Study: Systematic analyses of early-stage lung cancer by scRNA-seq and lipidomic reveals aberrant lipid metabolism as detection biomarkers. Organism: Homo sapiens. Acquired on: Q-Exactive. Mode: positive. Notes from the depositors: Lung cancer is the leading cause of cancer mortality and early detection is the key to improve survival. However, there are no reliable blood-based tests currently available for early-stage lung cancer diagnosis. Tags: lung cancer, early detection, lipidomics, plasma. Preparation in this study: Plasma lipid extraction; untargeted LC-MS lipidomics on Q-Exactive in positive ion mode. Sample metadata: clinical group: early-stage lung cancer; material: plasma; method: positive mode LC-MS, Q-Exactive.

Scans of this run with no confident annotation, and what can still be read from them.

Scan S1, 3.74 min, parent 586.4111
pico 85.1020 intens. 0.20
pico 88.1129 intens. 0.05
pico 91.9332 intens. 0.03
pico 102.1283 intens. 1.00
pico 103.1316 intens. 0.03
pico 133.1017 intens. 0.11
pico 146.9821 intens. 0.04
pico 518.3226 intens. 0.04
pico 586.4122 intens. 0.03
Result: Fragments with one fitting formula: 133.1017 C10H13+, 102.1283 C6H16N+, 88.1129 C5H14N+, 85.1020 C6H13+.

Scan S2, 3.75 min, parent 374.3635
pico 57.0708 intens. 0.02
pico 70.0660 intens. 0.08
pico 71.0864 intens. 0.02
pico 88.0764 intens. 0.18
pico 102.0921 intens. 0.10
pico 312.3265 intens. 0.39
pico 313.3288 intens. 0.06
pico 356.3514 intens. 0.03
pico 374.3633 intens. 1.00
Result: Tentatively 2-[hexadecyl-[2-(2-hydroxyethoxy)ethyl]amino]ethanol, CCCCCCCCCCCCCCCCN(CCO)CCOCCO or a related isomer (C22H47NO3, [M+H]+). Confidence 0.62.
Peaks: 374.3633 precursor; 312.3265 C20H42NO+ loss of C2H6O2; 102.0921 C5H12NO+; 88.0764 C4H10NO+; 71.0864 C5H11+; 70.0660 C4H8N+; 57.0708 C4H9+
Chance of each structure for C22H47NO3 [M+H]+: 2-[hexadecyl-[2-(2-hydroxyethoxy)ethyl]amino]ethanol, CCCCCCCCCCCCCCCCN(CCO)CCOCCO, p=0.62; not listed, p=0.38

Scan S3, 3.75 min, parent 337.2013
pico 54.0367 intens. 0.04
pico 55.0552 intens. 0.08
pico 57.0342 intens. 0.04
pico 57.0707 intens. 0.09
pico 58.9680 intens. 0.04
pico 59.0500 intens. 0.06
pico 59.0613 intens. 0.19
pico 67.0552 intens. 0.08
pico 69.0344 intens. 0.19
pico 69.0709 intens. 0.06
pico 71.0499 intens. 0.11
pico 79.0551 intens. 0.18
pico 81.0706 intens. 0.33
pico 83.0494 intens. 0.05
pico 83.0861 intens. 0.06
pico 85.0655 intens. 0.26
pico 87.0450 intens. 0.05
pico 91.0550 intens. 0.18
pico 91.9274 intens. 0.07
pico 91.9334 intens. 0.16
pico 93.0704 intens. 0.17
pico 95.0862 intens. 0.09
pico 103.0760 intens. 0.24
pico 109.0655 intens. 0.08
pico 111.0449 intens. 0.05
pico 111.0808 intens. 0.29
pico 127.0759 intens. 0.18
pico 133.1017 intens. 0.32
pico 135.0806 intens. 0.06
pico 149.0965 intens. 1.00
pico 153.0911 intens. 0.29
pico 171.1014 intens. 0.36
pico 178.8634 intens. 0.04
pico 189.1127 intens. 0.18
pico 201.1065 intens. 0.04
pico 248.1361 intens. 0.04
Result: C19H29O5+; most likely C19H28O5 as [M+H]+. No structure assigned. Confidence 0.90.
Peaks: 189.1127 C9H17O4+; 171.1014 C9H15O3+; 153.0911 C9H13O2+; 149.0965 C10H13O+; 135.0806 C9H11O+; 133.1017 C10H13+; 127.0759 C7H11O2+; 111.0808 C7H11O+; 111.0449 C6H7O2+; 109.0655 C7H9O+; 103.0760 C5H11O2+; 95.0862 C7H11+; 93.0704 C7H9+; 91.0550 C7H7+; 87.0450 C4H7O2+; 85.0655 C5H9O+; 83.0861 C6H11+; 83.0494 C5H7O+; 81.0706 C6H9+; 79.0551 C6H7+; 71.0499 C4H7O+; 69.0709 C5H9+; 69.0344 C4H5O+; 67.0552 C5H7+; 59.0500 C3H7O+; 57.0707 C4H9+; 57.0342 C3H5O+; 55.0552 C4H7+

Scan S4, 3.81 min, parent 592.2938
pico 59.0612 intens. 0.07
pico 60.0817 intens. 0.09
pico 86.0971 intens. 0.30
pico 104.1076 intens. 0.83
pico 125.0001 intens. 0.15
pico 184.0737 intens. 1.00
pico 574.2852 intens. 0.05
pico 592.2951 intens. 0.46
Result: Fragments with one fitting formula: 104.1076 C5H14NO+, 86.0971 C5H12N+, 60.0817 C3H10N+, 59.0612 C2H7N2+. Commonly read as 104.1076 (choline), though other structures fit.

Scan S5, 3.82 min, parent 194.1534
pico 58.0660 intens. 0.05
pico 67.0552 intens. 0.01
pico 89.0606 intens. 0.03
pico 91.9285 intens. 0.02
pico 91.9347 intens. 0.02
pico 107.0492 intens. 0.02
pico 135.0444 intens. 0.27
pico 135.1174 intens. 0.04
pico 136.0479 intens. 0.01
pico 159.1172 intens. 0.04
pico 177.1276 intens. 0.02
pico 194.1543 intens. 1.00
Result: C12H20NO+; most likely C12H19NO as [M+H]+. No structure assigned.

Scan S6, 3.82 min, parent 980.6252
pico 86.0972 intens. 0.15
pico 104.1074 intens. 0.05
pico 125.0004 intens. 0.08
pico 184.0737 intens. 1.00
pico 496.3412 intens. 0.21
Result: Fragments with one fitting formula: 104.1074 C5H14NO+, 86.0972 C5H12N+.

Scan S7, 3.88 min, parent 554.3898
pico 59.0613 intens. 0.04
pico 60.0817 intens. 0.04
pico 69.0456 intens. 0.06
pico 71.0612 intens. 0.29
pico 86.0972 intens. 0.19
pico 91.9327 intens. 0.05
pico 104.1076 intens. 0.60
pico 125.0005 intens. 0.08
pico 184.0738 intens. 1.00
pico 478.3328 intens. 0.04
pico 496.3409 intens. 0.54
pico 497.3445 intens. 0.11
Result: C26H57N3O7P+; most likely C26H53N2O7P as [M+NH4]+. No structure assigned. Confidence 0.71.
Peaks: 496.3409 C24H51NO7P+ loss of C2H6N2; 125.0005 C2H6O4P+; 104.1076 C5H14NO+; 86.0972 C5H12N+; 71.0612 C3H7N2+; 69.0456 C3H5N2+; 60.0817 C3H10N+; 59.0613 C2H7N2+

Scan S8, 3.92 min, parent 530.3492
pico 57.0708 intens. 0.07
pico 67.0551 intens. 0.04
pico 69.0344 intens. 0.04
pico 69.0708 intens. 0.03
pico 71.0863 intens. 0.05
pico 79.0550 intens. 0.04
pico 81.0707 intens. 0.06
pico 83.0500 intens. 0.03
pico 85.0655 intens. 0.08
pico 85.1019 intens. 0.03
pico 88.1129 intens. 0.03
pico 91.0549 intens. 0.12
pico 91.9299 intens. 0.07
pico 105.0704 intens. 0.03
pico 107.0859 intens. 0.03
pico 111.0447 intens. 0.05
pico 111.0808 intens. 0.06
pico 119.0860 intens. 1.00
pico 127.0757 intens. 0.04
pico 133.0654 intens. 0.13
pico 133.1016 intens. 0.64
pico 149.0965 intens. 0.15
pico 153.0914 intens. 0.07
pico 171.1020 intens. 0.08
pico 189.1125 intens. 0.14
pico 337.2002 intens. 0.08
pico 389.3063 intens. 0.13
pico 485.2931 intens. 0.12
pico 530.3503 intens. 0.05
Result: C31H48NO6+; most likely C31H44O6 as [M+NH4]+. No structure assigned. Likely class: Benzene and substituted derivatives. This scan alone may not settle the call. Confidence 0.80.
Peaks: 530.3503 precursor; 485.2931 C29H41O6+ loss of C2H7N; 389.3063 C25H41O3+; 189.1125 C9H17O4+; 171.1020 C9H15O3+; 153.0914 C9H13O2+; 149.0965 C10H13O+; 133.1016 C10H13+; 133.0654 C9H9O+; 119.0860 C9H11+; 111.0808 C7H11O+; 111.0447 C6H7O2+; 91.0549 C7H7+; 85.0655 C5H9O+; 81.0707 C6H9+; 79.0550 C6H7+; 71.0863 C5H11+; 57.0708 C4H9+

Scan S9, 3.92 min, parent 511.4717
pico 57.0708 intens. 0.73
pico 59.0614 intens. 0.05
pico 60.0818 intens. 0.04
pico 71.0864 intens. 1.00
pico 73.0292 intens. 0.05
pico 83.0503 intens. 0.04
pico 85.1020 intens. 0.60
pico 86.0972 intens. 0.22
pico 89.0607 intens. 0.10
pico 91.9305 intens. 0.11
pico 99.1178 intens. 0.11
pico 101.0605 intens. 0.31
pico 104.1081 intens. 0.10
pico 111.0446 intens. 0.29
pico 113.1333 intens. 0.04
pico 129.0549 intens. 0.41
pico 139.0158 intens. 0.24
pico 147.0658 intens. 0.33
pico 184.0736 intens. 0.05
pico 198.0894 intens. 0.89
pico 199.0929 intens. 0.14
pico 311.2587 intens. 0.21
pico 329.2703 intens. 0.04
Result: Fragments with one fitting formula: 104.1081 C5H14NO+, 99.1178 C7H15+, 89.0607 C4H9O2+, 86.0972 C5H12N+, 85.1020 C6H13+, 71.0864 C5H11+, 59.0614 C2H7N2+, 57.0708 C4H9+.

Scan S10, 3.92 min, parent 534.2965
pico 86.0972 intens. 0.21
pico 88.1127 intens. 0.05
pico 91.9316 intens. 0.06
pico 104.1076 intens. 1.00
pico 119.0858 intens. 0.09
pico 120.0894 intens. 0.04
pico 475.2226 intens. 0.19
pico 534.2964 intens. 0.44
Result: Likely the lipid LPC 16:0 (C24H50NO7P, [M+K]+). Confidence 0.83.
Peaks: 534.2964 precursor; 475.2226 C21H41KO7P+ loss of C3H9N; 119.0858 C9H11+; 104.1076 C5H14NO+; 88.1127 C5H14N+; 86.0972 C5H12N+

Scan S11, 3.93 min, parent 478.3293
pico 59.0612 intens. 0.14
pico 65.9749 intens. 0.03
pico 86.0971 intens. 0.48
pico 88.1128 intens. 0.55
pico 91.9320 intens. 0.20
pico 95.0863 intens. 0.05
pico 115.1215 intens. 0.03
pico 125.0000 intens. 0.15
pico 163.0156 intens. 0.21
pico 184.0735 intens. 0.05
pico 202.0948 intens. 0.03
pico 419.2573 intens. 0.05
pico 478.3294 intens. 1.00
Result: Likely the lipid LPC 16:0 (C24H50NO7P, [M+H-H2O]+). Confidence 0.88.
Peaks: 478.3294 precursor; 419.2573 C21H40O6P+ loss of C3H9N; 184.0735 C5H15NO4P+; 163.0156 C5H8O4P+; 125.0000 C2H6O4P+; 95.0863 C7H11+; 88.1128 C5H14N+; 86.0971 C5H12N+

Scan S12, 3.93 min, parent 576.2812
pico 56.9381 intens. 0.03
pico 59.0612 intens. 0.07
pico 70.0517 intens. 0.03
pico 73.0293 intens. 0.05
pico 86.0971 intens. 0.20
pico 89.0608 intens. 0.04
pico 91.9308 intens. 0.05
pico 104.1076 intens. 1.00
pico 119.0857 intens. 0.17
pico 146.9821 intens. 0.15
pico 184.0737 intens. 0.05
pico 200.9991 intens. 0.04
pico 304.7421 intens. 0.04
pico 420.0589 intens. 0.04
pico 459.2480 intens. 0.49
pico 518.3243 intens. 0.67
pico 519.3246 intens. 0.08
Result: Fragments with one fitting formula: 119.0857 C9H11+, 104.1076 C5H14NO+, 86.0971 C5H12N+, 59.0612 C2H7N2+. Commonly read as 104.1076 (choline), though other structures fit.

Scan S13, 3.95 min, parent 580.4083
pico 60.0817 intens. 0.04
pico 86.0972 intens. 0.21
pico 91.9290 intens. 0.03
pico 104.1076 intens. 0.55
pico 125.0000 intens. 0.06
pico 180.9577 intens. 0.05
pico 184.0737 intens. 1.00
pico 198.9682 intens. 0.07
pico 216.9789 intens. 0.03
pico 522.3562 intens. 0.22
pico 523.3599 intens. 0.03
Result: Best ion formula, uncertain: C28H59N3O7P+. Confidence 0.74.
Peaks: 522.3562 C26H53NO7P+ loss of C2H6N2; 125.0000 C2H6O4P+; 104.1076 C5H14NO+; 86.0972 C5H12N+

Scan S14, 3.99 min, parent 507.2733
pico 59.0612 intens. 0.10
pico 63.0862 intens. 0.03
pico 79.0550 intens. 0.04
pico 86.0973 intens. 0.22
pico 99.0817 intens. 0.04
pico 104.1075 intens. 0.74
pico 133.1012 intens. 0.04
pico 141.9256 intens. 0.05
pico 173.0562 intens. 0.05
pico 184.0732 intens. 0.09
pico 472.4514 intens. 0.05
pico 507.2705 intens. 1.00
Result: Fragments with one fitting formula: 173.0562 C6H9N2O4+, 133.1012 C10H13+, 104.1075 C5H14NO+, 99.0817 C6H11O+, 86.0973 C5H12N+, 79.0550 C6H7+, 59.0612 C2H7N2+. Commonly read as 104.1075 (choline), though other structures fit.

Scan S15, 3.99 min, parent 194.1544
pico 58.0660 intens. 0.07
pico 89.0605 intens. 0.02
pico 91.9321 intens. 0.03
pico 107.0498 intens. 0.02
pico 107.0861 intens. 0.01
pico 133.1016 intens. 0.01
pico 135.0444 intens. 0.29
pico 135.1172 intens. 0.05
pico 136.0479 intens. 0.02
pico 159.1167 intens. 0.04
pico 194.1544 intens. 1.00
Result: C12H20NO+; most likely C12H19NO as [M+H]+. No structure assigned.

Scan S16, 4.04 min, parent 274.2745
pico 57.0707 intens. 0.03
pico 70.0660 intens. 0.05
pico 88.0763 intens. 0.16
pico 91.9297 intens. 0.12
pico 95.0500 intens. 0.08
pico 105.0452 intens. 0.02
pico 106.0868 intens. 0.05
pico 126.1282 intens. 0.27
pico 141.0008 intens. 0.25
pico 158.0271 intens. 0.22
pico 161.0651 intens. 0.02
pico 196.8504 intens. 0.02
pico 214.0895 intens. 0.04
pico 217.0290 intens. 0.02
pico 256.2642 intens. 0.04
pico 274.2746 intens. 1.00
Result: The ion is C16H36NO2+.
